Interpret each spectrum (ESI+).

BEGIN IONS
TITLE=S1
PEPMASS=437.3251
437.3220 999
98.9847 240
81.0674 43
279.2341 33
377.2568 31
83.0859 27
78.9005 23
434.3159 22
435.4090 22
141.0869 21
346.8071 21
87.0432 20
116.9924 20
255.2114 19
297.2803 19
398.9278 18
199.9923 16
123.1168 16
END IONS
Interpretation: By mass alone: 123.1168 C9H15+, 87.0432 C4H7O2+, 83.0859 C6H11+. Elutes at 465 s.

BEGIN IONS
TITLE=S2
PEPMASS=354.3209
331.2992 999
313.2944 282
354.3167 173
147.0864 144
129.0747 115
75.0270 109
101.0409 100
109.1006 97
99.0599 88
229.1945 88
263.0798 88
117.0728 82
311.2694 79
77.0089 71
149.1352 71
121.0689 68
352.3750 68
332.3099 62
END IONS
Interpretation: By mass alone: 109.1006 C8H13+. Elutes at 465 s.

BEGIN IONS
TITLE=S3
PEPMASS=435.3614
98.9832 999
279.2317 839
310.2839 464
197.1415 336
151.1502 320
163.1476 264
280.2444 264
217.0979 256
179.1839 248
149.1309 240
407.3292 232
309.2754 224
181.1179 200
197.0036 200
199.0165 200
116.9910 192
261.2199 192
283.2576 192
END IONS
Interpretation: Ion formula C24H52O4P+; adduct and structure open. This scan alone may not settle the call. Some main peaks are unassigned, so the spectrum may be mixed. Elutes at 467 s.

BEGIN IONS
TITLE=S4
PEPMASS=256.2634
256.2624 999 C16H34NO+ (precursor)
83.0848 110 C6H11+
238.2512 49 C16H32N+ (loss of H2O)
97.1025 41
95.0847 38 C7H11+
84.0770 33
140.9309 27
237.2186 27
254.2496 26
85.0866 23
END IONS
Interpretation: C16H34NO+; most likely C16H33NO as [M+H]+. No structure assigned. This scan alone may not settle the call. Elutes at 469 s.

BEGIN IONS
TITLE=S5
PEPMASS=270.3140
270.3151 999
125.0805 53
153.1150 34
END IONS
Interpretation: Best ion formula, uncertain: C18H40N+. This scan alone may not settle the call. Elutes at 472 s.

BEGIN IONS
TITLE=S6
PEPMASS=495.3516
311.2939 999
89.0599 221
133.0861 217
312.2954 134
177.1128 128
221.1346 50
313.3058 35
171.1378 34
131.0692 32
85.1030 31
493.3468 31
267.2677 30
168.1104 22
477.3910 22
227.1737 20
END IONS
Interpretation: By mass alone: 89.0599 C4H9O2+. Elutes at 474 s.

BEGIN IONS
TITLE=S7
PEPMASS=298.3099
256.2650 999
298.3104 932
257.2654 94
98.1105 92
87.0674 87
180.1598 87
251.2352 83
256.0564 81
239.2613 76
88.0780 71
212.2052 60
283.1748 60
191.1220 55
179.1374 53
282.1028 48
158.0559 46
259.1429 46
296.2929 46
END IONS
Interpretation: Ion formula C19H40NO+; adduct and structure open. Elutes at 474 s.

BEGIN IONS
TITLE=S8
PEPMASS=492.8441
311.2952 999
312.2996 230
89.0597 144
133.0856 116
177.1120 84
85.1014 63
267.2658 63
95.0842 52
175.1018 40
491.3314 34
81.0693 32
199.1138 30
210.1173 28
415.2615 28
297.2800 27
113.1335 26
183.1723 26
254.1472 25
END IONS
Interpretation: By mass alone: 89.0597 C4H9O2+, 85.1014 C6H13+. Elutes at 474 s.

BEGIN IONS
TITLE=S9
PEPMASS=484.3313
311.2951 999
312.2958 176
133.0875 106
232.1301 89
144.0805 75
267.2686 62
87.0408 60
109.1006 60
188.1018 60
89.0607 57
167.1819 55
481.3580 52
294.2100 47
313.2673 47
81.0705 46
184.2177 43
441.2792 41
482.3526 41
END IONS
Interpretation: By mass alone: 144.0805 C10H10N+, 109.1006 C8H13+. Elutes at 475 s.

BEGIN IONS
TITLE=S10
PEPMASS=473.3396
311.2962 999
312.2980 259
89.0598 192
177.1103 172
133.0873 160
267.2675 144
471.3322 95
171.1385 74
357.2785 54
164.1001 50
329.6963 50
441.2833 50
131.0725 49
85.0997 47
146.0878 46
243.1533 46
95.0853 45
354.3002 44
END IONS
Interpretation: Best ion formula, uncertain: C28H45N2O4+. This scan alone may not settle the call. Elutes at 476 s.

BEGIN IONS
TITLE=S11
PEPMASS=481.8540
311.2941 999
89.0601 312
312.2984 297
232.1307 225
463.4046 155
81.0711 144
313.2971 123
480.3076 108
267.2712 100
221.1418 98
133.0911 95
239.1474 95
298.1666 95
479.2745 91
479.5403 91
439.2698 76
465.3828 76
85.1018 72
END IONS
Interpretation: By mass alone: 89.0601 C4H9O2+, 85.1018 C6H13+. Elutes at 476 s.

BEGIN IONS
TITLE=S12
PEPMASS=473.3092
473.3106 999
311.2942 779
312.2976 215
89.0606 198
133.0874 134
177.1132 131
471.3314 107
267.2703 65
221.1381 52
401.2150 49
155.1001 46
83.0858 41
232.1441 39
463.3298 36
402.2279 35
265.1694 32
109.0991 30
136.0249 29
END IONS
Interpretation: Best ion formula, uncertain: C25H45O8+. This scan alone may not settle the call. Elutes at 477 s.

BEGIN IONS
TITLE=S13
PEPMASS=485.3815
485.3811 999 C28H53O6+ (precursor)
311.2933 601 C20H39O2+
312.2954 275
267.2679 117 C18H35O+
166.0939 101
313.2977 76
136.1269 73
466.2824 71
151.0969 69 C6H15O4+
351.6995 69
89.0580 63
176.1013 63
115.1111 61 C7H15O+
253.2524 61 C17H33O+
106.0718 53
441.2788 50
422.2417 46
131.0726 44
END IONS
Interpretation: Best ion formula, uncertain: C28H53O6+. This scan alone may not settle the call. Elutes at 477 s.
Chance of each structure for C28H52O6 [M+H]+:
  C=C(C)C(=O)OCCOCCOCCOC(=O)CCCCCCCCCCCCCCCCC, p=0.20
  something else, p=0.80

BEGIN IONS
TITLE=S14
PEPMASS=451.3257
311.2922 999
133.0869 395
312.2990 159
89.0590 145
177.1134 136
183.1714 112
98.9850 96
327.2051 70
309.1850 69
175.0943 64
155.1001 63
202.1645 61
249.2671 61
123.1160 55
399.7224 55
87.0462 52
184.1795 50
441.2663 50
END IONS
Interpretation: By mass alone: 123.1160 C9H15+, 89.0590 C4H9O2+. Elutes at 478 s.

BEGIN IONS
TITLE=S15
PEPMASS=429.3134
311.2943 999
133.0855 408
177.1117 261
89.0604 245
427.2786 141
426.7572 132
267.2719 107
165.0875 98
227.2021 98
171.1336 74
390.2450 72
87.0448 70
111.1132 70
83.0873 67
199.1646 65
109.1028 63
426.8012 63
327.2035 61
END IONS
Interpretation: By mass alone: 89.0604 C4H9O2+, 87.0448 C4H7O2+. Elutes at 479 s.

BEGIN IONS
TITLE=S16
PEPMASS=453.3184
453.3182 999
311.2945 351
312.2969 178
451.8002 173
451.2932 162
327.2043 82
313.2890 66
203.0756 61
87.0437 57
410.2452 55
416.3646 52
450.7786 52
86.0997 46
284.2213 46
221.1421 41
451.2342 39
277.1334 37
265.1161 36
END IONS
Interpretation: Best ion formula, uncertain: C26H45O6+. This scan alone may not settle the call. Elutes at 480 s.

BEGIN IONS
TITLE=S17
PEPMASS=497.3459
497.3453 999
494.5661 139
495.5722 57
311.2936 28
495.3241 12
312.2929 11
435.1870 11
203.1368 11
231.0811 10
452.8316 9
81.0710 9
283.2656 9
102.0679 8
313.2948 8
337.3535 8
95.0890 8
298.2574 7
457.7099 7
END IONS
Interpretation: Best ion formula, uncertain: C28H49O7+. This scan alone may not settle the call. Elutes at 483 s.

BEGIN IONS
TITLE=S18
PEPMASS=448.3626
311.2924 999 C20H39O2+
312.3003 371
446.1028 98
155.0234 83
313.3065 80
446.2388 77
309.8970 70
267.2781 67
413.3218 67
421.3496 64 C23H49O6+ (loss of HCN)
446.4013 58
410.3307 55
387.0990 49
END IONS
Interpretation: [M+NH4]+ of C24H46O6; a weak lead is Sorbitan stearate, CCCCCCCCCCCCCCCCCC(=O)OCC(O)C1OCC(O)C1O or something close to it. Elutes at 483 s.
Chance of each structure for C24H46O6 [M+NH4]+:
  Sorbitan stearate, CCCCCCCCCCCCCCCCCC(=O)OCC(O)C1OCC(O)C1O, p=0.43
  something else, p=0.57

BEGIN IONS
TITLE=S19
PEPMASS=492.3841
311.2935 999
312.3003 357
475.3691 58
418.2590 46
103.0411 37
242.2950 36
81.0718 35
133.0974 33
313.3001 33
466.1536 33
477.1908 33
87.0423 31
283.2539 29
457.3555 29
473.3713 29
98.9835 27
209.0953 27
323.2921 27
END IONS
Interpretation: Formula candidates: C33H50NO2+ (score 0.61, explains 47%). The first would be C33H49NO2 as [M+H]+. Elutes at 484 s.

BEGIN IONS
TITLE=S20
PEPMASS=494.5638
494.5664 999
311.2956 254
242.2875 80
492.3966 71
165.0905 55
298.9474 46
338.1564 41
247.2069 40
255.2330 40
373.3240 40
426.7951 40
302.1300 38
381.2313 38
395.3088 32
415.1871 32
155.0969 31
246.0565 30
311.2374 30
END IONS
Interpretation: Best ion formula, uncertain: C34H72N+. This scan alone may not settle the call. Elutes at 486 s.

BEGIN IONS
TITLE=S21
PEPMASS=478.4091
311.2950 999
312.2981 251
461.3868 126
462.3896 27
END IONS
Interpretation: Ion formula C26H56NO6+; adduct and structure open. Some main peaks are unassigned, so the spectrum may be mixed. Elutes at 489 s.

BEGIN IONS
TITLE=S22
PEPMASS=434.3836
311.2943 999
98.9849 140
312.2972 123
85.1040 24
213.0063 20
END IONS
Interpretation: Ion formula C24H52NO5+; adduct and structure open. Some main peaks are unassigned, so the spectrum may be mixed. Elutes at 492 s.

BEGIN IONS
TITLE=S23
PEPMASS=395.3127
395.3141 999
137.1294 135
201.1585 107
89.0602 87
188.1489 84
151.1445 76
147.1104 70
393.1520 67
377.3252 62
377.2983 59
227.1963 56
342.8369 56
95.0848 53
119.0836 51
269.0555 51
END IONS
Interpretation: Best ion formula, uncertain: C22H44NaO4+. Elutes at 494 s.

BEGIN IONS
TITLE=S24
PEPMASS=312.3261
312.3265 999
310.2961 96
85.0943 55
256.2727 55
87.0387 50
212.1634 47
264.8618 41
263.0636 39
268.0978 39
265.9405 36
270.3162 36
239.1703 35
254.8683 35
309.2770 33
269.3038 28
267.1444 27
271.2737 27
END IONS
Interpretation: Ion formula C20H42NO+; adduct and structure open. This scan alone may not settle the call. Elutes at 495 s.

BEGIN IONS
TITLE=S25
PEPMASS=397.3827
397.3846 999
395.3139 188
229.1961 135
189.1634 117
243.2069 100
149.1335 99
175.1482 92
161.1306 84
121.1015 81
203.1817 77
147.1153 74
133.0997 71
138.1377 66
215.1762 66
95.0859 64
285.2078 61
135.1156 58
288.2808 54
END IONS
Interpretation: Best ion formula, uncertain: C29H49+. Elutes at 496 s.

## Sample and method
Sample origin: Homo sapiens
Instrument: maXis
Preparation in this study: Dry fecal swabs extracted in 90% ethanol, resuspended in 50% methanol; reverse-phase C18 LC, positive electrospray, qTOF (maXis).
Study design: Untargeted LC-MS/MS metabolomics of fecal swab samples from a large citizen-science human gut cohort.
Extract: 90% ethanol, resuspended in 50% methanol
Clinical group: unhealthy (not otherwise specified)
Material: feces
Project: AmericanGut3K dataset
Tags: Fecal
